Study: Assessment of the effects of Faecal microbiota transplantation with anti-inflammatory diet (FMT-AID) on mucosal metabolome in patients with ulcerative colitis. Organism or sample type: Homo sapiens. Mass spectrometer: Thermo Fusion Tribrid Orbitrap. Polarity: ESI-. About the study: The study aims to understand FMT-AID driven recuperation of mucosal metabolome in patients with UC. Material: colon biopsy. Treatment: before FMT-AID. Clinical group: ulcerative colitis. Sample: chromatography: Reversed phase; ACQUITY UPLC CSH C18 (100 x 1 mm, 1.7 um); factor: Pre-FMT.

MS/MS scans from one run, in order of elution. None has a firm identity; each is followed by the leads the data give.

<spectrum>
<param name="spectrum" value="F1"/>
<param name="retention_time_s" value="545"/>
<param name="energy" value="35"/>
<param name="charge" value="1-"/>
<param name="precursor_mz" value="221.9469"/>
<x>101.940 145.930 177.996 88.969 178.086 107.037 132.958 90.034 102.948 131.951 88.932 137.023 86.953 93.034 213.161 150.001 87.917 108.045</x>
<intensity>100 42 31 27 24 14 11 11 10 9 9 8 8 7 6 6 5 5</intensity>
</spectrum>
Likely inorganic or metal-containing ion. Confidence 0.80.

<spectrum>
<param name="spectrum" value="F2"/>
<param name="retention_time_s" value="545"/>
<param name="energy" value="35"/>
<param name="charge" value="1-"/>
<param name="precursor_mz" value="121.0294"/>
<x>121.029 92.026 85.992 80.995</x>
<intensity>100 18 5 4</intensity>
<assignment>"C7H5O2- precursor" "C6H4O-•" "" ""</assignment>
</spectrum>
Ion C7H5O2-, likely [M-H]- of C7H6O2; structure open. Confidence 0.77.
Candidates for C7H6O2 [M-H]-, with the chance of each: 4-hydroxybenzaldehyde, O=Cc1ccc(O)cc1 34%; 2-Hydroxybenzaldehyde, O=Cc1ccccc1O 8%; other 58%

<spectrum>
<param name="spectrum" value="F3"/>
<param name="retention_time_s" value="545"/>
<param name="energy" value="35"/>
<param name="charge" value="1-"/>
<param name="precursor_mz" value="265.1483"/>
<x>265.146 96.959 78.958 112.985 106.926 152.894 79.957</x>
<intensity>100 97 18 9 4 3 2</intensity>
<assignment>"C12H25O4S- precursor" "HO4S-" "" "" "" "" ""</assignment>
</spectrum>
Ion C12H25O4S-, likely [M-H]- of C12H26O4S; structure open. Class: Organic sulfuric acids and derivatives. This scan alone may not settle the call. Confidence 0.88.
Candidates for C12H26O4S [M-H]-, with the chance of each: Dodecyl sulfate, CCCCCCCCCCCCOS(=O)(=O)O 30%; dodecan-5-yl hydrogen sulfate, CCCCCCCC(CCCC)OS(=O)(=O)O 6%; 10-methylundecyl hydrogen sulfate, CC(C)CCCCCCCCCOS(=O)(=O)O 5%; dodecan-4-yl hydrogen sulfate, CCCCCCCCC(CCC)OS(=O)(=O)O 4%; 2-methylundecyl hydrogen sulfate, CCCCCCCCCC(C)COS(=O)(=O)O 4%; other 51%

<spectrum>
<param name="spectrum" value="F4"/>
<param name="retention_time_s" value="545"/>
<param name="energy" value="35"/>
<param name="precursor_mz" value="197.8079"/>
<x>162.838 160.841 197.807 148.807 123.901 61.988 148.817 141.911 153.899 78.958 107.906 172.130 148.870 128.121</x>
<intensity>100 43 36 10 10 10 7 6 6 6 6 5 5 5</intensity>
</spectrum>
Likely inorganic or metal-containing ion. This scan alone may not settle the call. Confidence 0.74. The spectrum may be mixed.

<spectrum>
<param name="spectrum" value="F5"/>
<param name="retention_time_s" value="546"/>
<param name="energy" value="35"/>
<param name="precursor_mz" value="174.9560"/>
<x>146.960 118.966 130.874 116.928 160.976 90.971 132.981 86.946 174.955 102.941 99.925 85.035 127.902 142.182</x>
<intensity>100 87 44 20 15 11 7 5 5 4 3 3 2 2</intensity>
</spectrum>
Reads as calcium adduct ion (CaC3H3O6-). Confidence 0.89.

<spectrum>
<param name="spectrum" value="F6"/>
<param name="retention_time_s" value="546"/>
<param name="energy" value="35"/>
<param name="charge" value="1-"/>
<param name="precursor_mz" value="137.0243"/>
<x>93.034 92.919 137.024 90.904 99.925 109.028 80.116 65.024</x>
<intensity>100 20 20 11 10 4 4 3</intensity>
<assignment>"C6H5O-" "" "C7H5O3- precursor" "" "" "" "" ""</assignment>
</spectrum>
Ion C7H5O3-, likely [M-H]- of C7H6O3; structure open. Confidence 0.80. The spectrum may be mixed.
Candidates for C7H6O3 [M-H]-, with the chance of each: Salicylic acid, O=C(O)c1ccccc1O 28%; 4-Hydroxybenzoic acid, O=C(O)c1ccc(O)cc1 15%; O=C(O)C1=CC(=CO)C=C1 9%; 3-hydroxybenzoic acid, O=C(O)c1cccc(O)c1 9%; other 39%

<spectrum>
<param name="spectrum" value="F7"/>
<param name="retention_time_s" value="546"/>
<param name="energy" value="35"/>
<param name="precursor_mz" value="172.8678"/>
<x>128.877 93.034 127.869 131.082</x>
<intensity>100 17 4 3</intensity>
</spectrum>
Likely inorganic or metal-containing ion. Confidence 0.80. The spectrum may be mixed.

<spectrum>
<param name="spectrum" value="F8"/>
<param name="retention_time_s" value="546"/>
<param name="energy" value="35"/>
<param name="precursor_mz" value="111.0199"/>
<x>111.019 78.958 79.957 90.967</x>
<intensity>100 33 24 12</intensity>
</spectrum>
Best ion formula, uncertain: C4H3N2O2-.

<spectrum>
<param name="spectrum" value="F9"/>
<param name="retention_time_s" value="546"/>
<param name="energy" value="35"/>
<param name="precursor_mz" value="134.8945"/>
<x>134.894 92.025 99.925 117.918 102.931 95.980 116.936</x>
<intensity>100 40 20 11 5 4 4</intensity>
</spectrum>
Likely inorganic or metal-containing ion. This scan alone may not settle the call. Confidence 0.78. The spectrum may be mixed.

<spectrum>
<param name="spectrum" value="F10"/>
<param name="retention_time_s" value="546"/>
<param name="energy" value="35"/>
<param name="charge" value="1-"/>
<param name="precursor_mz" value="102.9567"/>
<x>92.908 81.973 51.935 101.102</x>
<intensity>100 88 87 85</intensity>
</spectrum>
Likely inorganic or metal-containing ion. Confidence 0.65.

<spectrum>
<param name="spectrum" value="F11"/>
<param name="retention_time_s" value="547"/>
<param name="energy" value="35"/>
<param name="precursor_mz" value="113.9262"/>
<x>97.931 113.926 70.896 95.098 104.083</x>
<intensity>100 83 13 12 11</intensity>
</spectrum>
Likely inorganic or metal-containing ion. Confidence 0.65.

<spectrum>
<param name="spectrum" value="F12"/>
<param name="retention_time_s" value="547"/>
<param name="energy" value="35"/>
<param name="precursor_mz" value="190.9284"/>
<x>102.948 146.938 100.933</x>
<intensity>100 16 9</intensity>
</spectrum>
Likely inorganic or metal-containing ion. Confidence 0.80.

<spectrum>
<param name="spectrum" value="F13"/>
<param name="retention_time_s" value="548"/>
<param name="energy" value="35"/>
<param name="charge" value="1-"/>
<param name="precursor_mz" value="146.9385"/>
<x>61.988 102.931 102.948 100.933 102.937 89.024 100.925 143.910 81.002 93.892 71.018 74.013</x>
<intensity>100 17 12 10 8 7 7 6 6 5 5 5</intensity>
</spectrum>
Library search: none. Formula: undetermined. The spectrum may be mixed.

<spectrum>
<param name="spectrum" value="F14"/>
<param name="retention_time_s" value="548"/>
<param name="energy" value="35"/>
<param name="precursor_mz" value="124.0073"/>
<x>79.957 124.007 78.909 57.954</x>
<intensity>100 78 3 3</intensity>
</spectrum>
Tentatively Taurine, NCCS(=O)(=O)O or a related isomer (C2H7NO3S, [M-H]-). Confidence 0.52.
Candidates for C2H7NO3S [M-H]-, with the chance of each: Taurine, NCCS(=O)(=O)O 48%; dimethylsulfamic acid, CN(C)S(=O)(=O)O 3%; other 49%

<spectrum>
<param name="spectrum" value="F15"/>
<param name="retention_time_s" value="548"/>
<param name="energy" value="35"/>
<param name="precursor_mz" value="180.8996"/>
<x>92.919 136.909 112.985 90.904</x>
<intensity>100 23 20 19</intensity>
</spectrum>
Likely inorganic or metal-containing ion. Confidence 0.80.

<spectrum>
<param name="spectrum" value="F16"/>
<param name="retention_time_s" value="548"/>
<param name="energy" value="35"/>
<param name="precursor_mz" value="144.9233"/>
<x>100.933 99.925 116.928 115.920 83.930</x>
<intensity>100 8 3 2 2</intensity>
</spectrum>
Likely inorganic or metal-containing ion. Confidence 0.80.

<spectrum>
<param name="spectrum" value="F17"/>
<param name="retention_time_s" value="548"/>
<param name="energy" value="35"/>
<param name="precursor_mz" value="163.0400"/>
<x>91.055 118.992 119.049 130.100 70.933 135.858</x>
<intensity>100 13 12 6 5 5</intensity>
<assignment>"C7H7- (piece *Cc1ccccc1)" "" "C8H7O-" "" "" ""</assignment>
</spectrum>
Likely Phenylpyruvic acid, O=C(O)C(=O)Cc1ccccc1 (C9H8O3, [M-H]-). Class: Benzene and substituted derivatives. Confidence 0.87. The spectrum may be mixed.
Candidates for C9H8O3 [M-H]-, with the chance of each: Phenylpyruvic acid, O=C(O)C(=O)Cc1ccccc1 87%; other 13%

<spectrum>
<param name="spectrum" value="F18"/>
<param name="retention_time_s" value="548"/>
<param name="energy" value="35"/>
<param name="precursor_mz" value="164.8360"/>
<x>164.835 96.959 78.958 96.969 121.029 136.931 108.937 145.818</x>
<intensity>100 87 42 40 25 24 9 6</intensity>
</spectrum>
Likely inorganic or metal-containing ion. Confidence 0.80.

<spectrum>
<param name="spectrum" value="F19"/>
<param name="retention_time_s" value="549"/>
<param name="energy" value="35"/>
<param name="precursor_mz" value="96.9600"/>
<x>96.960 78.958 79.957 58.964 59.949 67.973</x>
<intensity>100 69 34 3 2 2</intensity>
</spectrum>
Likely inorganic or metal-containing ion. Confidence 0.65.

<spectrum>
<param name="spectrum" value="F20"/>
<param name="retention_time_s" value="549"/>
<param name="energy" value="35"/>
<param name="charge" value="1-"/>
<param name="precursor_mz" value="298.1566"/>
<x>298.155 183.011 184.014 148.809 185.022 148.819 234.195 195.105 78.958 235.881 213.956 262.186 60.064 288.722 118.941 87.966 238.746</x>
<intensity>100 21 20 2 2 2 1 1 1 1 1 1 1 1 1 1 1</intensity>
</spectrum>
Composition C16H25O3S-; not identified further. The selected precursor is its M+1 isotope peak.

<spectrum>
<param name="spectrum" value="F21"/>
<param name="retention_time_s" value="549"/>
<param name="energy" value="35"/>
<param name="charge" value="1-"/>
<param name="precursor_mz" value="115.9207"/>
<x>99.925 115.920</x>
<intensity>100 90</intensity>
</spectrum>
Likely inorganic or metal-containing ion. This scan alone may not settle the call. Confidence 0.78.

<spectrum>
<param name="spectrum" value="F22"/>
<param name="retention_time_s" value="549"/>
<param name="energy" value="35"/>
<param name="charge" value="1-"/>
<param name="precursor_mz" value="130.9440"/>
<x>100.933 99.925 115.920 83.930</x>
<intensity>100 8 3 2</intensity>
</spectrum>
Likely inorganic or metal-containing ion. Confidence 0.80.

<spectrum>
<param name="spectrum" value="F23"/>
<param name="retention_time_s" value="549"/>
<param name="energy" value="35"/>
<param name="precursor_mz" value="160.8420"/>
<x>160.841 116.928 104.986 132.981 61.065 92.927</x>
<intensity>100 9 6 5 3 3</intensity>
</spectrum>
Likely inorganic or metal-containing ion. Confidence 0.80.

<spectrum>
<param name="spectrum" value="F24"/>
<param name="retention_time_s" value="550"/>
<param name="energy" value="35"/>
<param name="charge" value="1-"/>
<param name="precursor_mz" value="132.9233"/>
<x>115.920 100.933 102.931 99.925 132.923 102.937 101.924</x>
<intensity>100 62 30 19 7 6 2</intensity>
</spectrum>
Likely inorganic or metal-containing ion. Confidence 0.80.

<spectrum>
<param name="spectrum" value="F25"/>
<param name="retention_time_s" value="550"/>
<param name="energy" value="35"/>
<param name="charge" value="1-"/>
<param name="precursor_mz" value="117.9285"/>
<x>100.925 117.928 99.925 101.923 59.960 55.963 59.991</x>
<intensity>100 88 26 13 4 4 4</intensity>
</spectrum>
Likely inorganic or metal-containing ion. This scan alone may not settle the call. Confidence 0.78.
